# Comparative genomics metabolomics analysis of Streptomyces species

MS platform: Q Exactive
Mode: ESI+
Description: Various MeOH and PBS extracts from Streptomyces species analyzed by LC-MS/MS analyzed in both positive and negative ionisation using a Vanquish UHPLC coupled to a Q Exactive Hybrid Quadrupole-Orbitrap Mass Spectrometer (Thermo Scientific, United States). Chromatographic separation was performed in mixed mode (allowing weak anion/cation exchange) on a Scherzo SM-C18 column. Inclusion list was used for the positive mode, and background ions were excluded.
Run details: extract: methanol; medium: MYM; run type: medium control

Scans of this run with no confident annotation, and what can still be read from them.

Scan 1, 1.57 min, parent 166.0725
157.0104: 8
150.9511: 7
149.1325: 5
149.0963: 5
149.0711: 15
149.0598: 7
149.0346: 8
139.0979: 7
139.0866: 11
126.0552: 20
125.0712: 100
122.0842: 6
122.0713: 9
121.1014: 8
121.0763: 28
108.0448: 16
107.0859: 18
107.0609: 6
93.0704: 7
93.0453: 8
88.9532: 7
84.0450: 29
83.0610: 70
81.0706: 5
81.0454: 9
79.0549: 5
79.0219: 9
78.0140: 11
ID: Best ion formula, uncertain: C6H8N5O+. This scan alone may not settle the call. Some main peaks are unassigned, so the spectrum may be mixed.

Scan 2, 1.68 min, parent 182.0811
166.0979: 100
166.0859: 43
166.0497: 35 "C8H8NO3+"
161.0024: 8
160.9518: 8
148.0758: 10
142.1225: 23
142.0500: 46 "C6H8NO3+"
141.0650: 9
138.1027: 29
138.0916: 11 "C8H12NO+"
138.0546: 14 "C7H8NO2+"
136.0755: 9 "C8H10NO+"
125.0236: 22 "C6H5O3+"
124.0395: 85 "C6H6NO2+"
123.0683: 10 "C7H9NO+•"
122.0605: 10 "C7H8NO+"
114.0555: 13 "C5H8NO2+"
112.0395: 14 "C5H6NO2+"
98.0603: 8 "C5H8NO+"
97.0286: 14 "C5H5O2+"
96.0449: 73 "C5H6NO+"
86.0606: 17 "C4H8NO+"
84.0449: 8 "C4H6NO+"
81.0341: 13 "C5H5O+"
79.0219: 16
71.0496: 8 "C4H7O+"
70.0658: 47 "C4H8N+"
ID: Ion formula C9H12NO3+; adduct and structure open. Estimated probability 1.00.

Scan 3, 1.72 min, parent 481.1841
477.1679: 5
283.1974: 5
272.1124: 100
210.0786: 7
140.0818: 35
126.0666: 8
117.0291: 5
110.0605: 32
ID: By mass alone: 140.0818 C6H10N3O+, 126.0666 C5H8N3O+, 110.0605 C6H8NO+.

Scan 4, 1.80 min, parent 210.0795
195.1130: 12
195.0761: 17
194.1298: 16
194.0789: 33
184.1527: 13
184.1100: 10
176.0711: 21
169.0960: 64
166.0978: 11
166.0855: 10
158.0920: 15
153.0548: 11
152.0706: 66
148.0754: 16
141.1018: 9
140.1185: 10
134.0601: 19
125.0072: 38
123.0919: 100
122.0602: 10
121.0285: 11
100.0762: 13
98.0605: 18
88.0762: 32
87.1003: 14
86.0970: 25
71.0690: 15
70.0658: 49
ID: Ion formula C7H16NO4S+; adduct and structure open. This scan alone may not settle the call. Some main peaks are unassigned, so the spectrum may be mixed.

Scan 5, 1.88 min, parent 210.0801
194.1179: 4
193.0966: 9
183.1492: 31
179.0813: 4
166.1234: 3
155.1541: 12
154.0736: 7
152.0705: 10
151.0873: 3
150.0553: 3
141.0657: 3
138.1277: 22
134.0604: 4
127.0866: 5
124.0149: 11
123.0112: 19 "C3H7O3S+"
121.0284: 4
114.0916: 15 "C6H12NO+"
110.0604: 4
100.0763: 3
98.0605: 40 "C5H8NO+"
89.0794: 11
88.0762: 12 "C4H10NO+"
86.0970: 100 "C5H12N+"
81.0340: 3
72.0450: 4 "C3H6NO+"
71.0690: 4
70.0658: 98 "C4H8N+"
ID: Best ion formula, uncertain: C7H16NO4S+. Estimated probability 0.53.
Chance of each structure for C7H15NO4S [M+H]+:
- 0.18 3[N-Morpholino]propane sulfonic acid, O=S(=O)(O)CCCN1CCOCC1
- 0.82 something else

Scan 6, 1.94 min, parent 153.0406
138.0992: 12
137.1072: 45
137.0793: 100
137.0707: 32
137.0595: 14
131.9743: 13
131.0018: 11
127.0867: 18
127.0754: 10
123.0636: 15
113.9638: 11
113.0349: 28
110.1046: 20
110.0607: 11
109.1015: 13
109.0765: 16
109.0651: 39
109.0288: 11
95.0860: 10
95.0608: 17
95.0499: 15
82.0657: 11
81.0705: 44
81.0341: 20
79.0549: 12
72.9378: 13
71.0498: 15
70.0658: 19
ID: Best ion formula, uncertain: C5H5N4O2+. This scan alone may not settle the call. Some main peaks are unassigned, so the spectrum may be mixed.

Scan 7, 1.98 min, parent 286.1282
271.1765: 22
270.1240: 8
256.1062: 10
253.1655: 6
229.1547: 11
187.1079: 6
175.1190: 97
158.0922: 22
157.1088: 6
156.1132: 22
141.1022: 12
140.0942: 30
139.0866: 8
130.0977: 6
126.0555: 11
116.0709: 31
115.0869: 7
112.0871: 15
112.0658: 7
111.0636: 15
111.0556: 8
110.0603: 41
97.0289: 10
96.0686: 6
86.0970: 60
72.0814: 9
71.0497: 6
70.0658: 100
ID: Ion formula C13H20NO6+; adduct and structure open. This scan alone may not settle the call.

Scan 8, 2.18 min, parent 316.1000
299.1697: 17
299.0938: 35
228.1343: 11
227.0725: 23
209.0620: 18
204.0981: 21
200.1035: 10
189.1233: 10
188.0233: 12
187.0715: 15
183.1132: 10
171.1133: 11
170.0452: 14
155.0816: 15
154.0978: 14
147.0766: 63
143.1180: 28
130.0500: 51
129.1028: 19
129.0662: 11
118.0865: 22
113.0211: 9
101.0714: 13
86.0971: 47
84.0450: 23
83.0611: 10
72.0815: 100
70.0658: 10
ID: Best ion formula, uncertain: C11H19NNaO8+.

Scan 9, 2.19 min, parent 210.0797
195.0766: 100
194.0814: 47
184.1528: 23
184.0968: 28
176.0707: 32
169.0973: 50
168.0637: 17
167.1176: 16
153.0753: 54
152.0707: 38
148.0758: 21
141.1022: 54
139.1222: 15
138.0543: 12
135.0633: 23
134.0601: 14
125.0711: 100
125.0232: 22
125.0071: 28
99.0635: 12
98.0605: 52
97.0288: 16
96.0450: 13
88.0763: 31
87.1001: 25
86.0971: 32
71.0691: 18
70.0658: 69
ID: Best ion formula, uncertain: C7H16NO4S+. This scan alone may not settle the call. Some main peaks are unassigned, so the spectrum may be mixed.

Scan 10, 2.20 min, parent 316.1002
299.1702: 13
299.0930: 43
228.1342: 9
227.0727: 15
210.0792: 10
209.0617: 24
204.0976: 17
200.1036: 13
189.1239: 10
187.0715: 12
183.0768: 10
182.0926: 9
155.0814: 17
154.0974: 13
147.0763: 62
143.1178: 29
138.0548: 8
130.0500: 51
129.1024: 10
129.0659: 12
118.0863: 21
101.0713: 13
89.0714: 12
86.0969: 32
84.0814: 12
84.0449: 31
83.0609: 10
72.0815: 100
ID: Best ion formula, uncertain: C11H19NNaO8+.

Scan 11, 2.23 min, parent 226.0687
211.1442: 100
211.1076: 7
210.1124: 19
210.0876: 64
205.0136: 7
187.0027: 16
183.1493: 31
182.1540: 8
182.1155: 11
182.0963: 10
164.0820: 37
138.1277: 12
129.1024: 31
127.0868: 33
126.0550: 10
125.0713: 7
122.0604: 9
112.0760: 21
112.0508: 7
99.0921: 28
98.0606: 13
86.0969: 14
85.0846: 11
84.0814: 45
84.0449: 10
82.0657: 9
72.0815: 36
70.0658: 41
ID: Best ion formula, uncertain: C8H13NNaO5+. This ion alone may not settle the call. Some main peaks are unassigned, so the spectrum may be mixed.

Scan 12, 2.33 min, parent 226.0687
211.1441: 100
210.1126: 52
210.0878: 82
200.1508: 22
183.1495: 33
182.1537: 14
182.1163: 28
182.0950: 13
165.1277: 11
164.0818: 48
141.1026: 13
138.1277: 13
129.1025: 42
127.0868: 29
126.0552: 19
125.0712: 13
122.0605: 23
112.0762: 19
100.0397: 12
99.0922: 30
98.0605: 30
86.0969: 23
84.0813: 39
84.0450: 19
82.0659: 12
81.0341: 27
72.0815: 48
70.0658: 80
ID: Ion formula C8H13NNaO5+; adduct and structure open. This ion alone may not settle the call. Some main peaks are unassigned, so the spectrum may be mixed.

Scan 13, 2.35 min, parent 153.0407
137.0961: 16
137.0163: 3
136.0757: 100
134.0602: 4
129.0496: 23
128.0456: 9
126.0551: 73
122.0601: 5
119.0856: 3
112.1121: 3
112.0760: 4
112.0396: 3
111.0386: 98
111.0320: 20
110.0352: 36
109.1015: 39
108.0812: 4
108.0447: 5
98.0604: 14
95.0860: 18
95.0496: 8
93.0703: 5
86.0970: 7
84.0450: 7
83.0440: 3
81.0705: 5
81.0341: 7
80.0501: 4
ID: Ion C5H5N4O2+, likely [M+H]+ of C5H4N4O2; structure open. Some main peaks are unassigned, so the spectrum may be mixed.

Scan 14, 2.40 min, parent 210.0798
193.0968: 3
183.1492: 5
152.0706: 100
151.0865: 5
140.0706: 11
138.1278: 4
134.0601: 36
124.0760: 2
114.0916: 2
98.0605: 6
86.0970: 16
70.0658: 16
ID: Best ion formula, uncertain: C7H16NO4S+. The call may need more than this one scan. Some main peaks are unassigned, so the spectrum may be mixed.

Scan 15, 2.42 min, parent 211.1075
211.1069: 60 "C10H15N2O3+ (precursor)"
193.0966: 3
183.1491: 4
169.0972: 2
152.0706: 100 "C8H10NO2+"
151.0866: 5 "C8H11N2O+"
140.0706: 11 "C7H10NO2+"
138.1277: 3
134.0601: 35 "C8H8NO+"
124.0760: 2
114.0916: 2
98.0605: 5 "C5H8NO+"
86.0970: 15 "C5H12N+"
70.0658: 14 "C4H8N+"
ID: Tentatively CC(=O)NCc1c(CO)cnc(C)c1O (C10H14N2O3, [M+H]+). Estimated probability 0.61.
Chance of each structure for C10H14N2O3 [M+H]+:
- 0.61 CC(=O)NCc1c(CO)cnc(C)c1O
- 0.04 CC(=O)NCc1c(C)cc(C)n(O)c1=O
- 0.35 something else

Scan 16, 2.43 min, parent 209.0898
209.0899: 100 "C8H14N2NaO3+ (precursor)"
191.1174: 2
191.0815: 6
163.0866: 4
150.0526: 70 "C6H9NNaO2+"
149.0704: 2
125.0711: 4 "C6H9N2O+"
110.0716: 2
ID: Ion C8H14N2NaO3+, likely [M+Na]+ of C8H14N2O3; structure open. Estimated probability 0.86.
Chance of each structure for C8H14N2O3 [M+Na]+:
- 0.45 1-(3-amino-3-oxopropyl)pyrrolidine-2-carboxylic acid, NC(=O)CCN1CCCC1C(=O)O
- 0.05 4-[(4-amino-4-oxobutan-2-yl)amino]but-2-enoic acid, CC(CC(N)=O)NCC=CC(=O)O
- 0.50 something else

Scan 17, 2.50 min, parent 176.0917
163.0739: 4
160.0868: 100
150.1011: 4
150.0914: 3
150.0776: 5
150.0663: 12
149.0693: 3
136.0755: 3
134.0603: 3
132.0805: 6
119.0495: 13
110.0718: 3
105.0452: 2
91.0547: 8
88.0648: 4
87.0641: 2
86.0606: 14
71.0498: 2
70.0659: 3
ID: Best ion formula, uncertain: C7H14NO4+. Some main peaks are unassigned, so the spectrum may be mixed.

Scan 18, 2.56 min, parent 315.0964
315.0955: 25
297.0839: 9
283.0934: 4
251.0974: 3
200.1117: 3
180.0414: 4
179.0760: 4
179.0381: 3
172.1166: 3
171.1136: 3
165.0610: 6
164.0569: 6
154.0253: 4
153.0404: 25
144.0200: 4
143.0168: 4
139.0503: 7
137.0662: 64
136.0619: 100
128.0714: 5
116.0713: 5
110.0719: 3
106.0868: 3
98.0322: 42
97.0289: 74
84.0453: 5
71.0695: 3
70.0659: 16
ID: By mass alone: 164.0569 C6H6N5O+, 139.0503 C6H7N2O2+, 136.0619 C5H6N5+, 116.0713 C5H10NO2+, 97.0289 C5H5O2+. Commonly read as 136.0619 (protonated adenine), though other structures fit.

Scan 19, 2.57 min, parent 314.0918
297.0828: 11
283.0917: 7
255.1106: 3
199.1084: 3
180.0406: 3
179.0763: 4
179.0380: 4
172.1165: 4
171.1130: 3
165.0607: 5
164.0573: 6 "C6H6N5O+"
154.0253: 5 "C5H4N3O3+"
153.0406: 26 "C5H5N4O2+"
144.0199: 5
143.0170: 4
139.0503: 10 "C6H7N2O2+"
137.0663: 63
136.0619: 100 "C5H6N5+"
128.0712: 4
122.0714: 3
116.0712: 6 "C5H10NO2+"
110.0721: 4
98.0323: 41
97.0289: 73 "C5H5O2+"
84.0816: 3
84.0452: 4 "C4H6NO+"
71.0693: 5
70.0658: 15 "C4H8N+"
ID: Tentatively 5'-Deoxy-5'-(methylsulfinyl)adenosine, C[S+]([O-])CC1OC(n2cnc3c(N)ncnc32)C(O)C1O or a related isomer (C11H15N5O4S, [M+H]+). Estimated probability 0.70.
Chance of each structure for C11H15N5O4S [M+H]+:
- 0.35 5'-Deoxy-5'-(methylsulfinyl)adenosine, C[S+]([O-])CC1OC(n2cnc3c(N)ncnc32)C(O)C1O
- 0.65 something else
